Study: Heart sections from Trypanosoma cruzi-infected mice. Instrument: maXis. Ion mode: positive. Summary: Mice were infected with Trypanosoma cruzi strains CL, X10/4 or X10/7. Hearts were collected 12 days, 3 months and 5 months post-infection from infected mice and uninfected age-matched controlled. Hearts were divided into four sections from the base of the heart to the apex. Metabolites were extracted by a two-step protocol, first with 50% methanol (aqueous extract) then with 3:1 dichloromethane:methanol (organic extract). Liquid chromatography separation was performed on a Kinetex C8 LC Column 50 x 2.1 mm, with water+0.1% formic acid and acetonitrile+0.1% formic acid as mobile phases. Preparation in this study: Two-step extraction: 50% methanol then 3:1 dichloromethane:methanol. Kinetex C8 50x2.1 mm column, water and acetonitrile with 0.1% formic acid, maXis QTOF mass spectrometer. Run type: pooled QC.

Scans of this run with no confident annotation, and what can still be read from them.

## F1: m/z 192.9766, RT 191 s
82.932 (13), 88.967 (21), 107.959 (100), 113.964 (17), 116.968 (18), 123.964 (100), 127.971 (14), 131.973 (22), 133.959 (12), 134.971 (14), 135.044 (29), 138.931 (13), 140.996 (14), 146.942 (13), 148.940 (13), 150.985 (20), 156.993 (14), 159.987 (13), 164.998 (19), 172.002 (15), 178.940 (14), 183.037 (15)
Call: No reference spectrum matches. No formula scored well.

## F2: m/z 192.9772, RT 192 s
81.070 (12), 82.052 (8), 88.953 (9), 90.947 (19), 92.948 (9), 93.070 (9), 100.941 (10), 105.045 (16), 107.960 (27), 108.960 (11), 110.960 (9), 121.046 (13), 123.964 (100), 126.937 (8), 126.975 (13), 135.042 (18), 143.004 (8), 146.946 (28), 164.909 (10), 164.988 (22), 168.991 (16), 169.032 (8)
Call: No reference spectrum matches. No formula scored well.

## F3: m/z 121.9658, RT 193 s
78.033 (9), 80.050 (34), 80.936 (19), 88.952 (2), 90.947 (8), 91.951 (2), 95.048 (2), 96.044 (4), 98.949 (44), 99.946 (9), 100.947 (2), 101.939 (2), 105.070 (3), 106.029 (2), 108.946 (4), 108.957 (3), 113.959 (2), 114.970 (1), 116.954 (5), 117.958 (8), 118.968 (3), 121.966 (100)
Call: Reads as inorganic or metal-containing ion. This scan alone may not settle the call. Confidence 0.64.

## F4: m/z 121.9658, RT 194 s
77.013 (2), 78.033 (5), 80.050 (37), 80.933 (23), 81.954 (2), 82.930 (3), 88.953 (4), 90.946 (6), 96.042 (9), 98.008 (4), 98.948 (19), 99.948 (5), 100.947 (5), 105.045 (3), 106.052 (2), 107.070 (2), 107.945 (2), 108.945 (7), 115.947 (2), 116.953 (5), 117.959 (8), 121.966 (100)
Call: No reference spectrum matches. No formula scored well.

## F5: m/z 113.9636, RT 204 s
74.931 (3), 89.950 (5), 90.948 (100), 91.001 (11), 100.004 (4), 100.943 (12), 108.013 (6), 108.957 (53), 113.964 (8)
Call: Reads as inorganic or metal-containing ion. Confidence 0.80.

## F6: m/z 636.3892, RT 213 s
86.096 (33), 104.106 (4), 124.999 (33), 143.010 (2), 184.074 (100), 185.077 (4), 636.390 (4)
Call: Ion formula probably C31H59NO10P+.
Fragment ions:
m/z 86.096 C5H12N+
m/z 124.999 C2H6O4P+
m/z 184.074 C5H15NO4P+
m/z 636.390 C31H59NO10P+ precursor

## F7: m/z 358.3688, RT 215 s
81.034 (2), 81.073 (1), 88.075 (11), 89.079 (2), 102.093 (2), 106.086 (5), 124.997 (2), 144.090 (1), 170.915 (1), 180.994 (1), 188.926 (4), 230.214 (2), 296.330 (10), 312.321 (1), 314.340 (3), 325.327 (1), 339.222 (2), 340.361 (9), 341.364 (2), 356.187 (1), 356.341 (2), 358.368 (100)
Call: Ion formula probably C22H48NO2+.

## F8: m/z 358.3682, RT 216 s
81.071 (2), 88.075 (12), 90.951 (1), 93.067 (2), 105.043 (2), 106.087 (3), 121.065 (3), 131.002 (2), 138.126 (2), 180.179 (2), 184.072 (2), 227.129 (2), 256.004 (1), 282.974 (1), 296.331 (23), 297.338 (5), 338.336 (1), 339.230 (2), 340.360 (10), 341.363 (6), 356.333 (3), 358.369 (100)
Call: Ion formula probably C22H48NO2+. Confidence 0.86.
Fragment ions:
m/z 81.071 C6H9+
m/z 88.075 C4H10NO+
m/z 106.087 C4H12NO2+
m/z 296.331 C20H42N+
m/z 340.360 C22H46NO+
m/z 358.369 C22H48NO2+ precursor

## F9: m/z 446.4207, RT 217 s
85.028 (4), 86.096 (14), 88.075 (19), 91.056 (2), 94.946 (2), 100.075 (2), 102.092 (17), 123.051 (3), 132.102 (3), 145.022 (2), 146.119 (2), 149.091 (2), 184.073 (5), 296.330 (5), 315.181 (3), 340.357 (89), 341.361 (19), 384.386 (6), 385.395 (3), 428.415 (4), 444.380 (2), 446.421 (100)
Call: Ion C26H56NO4+, likely [M+H]+ of C26H55NO4; structure open. Confidence 0.77.
Structure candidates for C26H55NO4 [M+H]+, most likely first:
0.16 CCCCCCCCCCCCCCCCCCN(CCO)CCOCCOCCO (in silico)
0.84 not listed
Fragment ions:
m/z 85.028 C4H5O2+
m/z 86.096 C5H12N+
m/z 88.075 C4H10NO+
m/z 102.092 C5H12NO+
m/z 296.330 C20H42N+
m/z 340.357 C22H46NO+
m/z 384.386 C24H50NO2+
m/z 446.421 C26H56NO4+ precursor

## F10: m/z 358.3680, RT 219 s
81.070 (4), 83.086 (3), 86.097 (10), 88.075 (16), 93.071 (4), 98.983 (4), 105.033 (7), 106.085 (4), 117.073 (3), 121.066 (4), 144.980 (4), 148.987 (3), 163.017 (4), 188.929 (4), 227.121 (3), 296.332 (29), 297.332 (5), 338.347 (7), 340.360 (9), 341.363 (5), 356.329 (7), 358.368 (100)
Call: Ion formula probably C22H48NO2+. Confidence 0.86.
Fragment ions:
m/z 81.070 C6H9+
m/z 83.086 C6H11+
m/z 86.097 C5H12N+
m/z 88.075 C4H10NO+
m/z 93.071 C7H9+
m/z 106.085 C4H12NO2+
m/z 296.332 C20H42N+
m/z 340.360 C22H46NO+
m/z 358.368 C22H48NO2+ precursor

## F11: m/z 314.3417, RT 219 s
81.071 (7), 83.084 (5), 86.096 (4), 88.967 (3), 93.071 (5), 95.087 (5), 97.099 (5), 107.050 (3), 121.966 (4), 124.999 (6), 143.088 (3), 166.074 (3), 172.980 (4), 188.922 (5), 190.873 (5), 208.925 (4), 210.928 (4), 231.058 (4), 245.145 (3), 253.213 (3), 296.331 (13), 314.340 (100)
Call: Ion formula probably C20H44NO+.

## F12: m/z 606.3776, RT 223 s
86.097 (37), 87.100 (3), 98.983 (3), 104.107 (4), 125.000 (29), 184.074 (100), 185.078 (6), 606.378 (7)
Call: A weak lead: PC 22:2;O, C30H56NO9P, [M+H]+. Confidence 0.55.
Fragment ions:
m/z 86.097 C5H12N+
m/z 104.107 C5H14NO+
m/z 125.000 C2H6O4P+
m/z 184.074 C5H15NO4P+
m/z 606.378 C30H57NO9P+ precursor

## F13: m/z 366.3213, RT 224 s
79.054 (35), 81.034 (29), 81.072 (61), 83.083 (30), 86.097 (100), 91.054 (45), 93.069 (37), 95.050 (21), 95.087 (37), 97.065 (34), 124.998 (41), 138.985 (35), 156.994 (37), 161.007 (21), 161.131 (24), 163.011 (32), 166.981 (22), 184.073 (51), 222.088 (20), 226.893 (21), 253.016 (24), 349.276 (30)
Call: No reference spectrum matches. No formula scored well.

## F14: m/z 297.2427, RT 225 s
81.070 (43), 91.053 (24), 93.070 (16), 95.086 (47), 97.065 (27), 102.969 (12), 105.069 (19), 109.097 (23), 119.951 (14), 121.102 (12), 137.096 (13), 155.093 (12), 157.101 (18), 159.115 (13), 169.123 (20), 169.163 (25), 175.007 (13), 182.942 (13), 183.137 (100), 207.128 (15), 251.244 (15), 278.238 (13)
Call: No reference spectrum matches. No formula scored well.

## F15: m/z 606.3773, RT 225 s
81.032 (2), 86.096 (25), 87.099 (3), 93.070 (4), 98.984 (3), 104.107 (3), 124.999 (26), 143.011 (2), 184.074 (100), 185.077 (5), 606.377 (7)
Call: A weak lead: PC 22:2;O, C30H56NO9P, [M+H]+. Confidence 0.54.
Fragment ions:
m/z 86.096 C5H12N+
m/z 124.999 C2H6O4P+
m/z 606.377 C30H57NO9P+ precursor

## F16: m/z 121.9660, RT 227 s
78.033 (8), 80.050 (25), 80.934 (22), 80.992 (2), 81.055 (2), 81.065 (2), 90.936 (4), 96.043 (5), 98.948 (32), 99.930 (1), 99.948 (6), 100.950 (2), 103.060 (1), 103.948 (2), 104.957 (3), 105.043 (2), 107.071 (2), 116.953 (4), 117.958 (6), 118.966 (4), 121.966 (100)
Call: Reads as inorganic or metal-containing ion. This scan alone may not settle the call. Confidence 0.78.

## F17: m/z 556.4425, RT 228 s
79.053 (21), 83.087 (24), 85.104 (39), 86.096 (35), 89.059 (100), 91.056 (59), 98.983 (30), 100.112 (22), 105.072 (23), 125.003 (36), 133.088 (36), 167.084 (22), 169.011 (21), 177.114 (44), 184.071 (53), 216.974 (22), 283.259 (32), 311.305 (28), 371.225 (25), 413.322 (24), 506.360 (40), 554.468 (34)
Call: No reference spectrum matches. No formula scored well.

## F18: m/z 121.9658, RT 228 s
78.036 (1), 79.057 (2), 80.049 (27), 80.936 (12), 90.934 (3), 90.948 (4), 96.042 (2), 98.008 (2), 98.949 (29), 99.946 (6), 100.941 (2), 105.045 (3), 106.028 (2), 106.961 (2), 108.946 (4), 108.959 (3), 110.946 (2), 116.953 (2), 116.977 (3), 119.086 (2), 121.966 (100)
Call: Reads as inorganic or metal-containing ion. This scan alone may not settle the call. Confidence 0.78.

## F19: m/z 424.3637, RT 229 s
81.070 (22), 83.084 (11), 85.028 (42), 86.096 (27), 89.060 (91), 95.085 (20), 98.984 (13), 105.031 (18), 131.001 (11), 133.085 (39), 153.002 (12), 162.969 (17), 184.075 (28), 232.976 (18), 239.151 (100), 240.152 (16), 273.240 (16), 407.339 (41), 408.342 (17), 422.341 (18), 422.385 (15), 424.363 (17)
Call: Ion formula probably C22H50NO6+. Confidence 0.75.
Fragment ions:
m/z 81.070 C6H9+
m/z 85.028 C4H5O2+
m/z 95.085 C7H11+
m/z 239.151 C10H23O6+
m/z 407.339 C22H47O6+
m/z 424.363 C22H50NO6+ precursor

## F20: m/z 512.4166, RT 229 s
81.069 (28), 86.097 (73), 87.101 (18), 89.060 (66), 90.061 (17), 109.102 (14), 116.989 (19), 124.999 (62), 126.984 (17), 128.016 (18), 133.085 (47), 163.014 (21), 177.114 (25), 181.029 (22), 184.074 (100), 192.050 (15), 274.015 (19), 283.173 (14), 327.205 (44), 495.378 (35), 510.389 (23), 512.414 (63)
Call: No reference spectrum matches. No formula scored well.

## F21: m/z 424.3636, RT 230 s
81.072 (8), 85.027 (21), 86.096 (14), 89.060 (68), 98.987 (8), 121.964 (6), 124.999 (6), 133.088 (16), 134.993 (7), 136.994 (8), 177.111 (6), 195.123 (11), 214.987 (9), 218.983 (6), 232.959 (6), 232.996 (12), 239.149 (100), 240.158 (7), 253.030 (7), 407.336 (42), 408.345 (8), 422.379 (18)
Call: [M+NH4]+ of C22H46O6; probably Laureth-5, CCCCCCCCCCCCOCCOCCOCCOCCOCCO or a near isomer. Likely class: Organooxygen compounds. Confidence 0.82.
Structure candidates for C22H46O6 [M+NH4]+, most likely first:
0.82 Laureth-5, CCCCCCCCCCCCOCCOCCOCCOCCOCCO
0.18 not listed
Fragment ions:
m/z 85.027 C4H5O2+
m/z 195.123 C8H19O5+
m/z 239.149 C10H23O6+
m/z 407.336 C22H47O6+

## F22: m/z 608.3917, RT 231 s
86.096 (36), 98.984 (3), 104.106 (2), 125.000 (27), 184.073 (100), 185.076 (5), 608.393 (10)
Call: A weak lead: PC 22:1;O, C30H58NO9P, [M+H]+. Confidence 0.80.
Fragment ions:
m/z 86.096 C5H12N+
m/z 125.000 C2H6O4P+
m/z 184.073 C5H15NO4P+
m/z 608.393 C30H59NO9P+ precursor
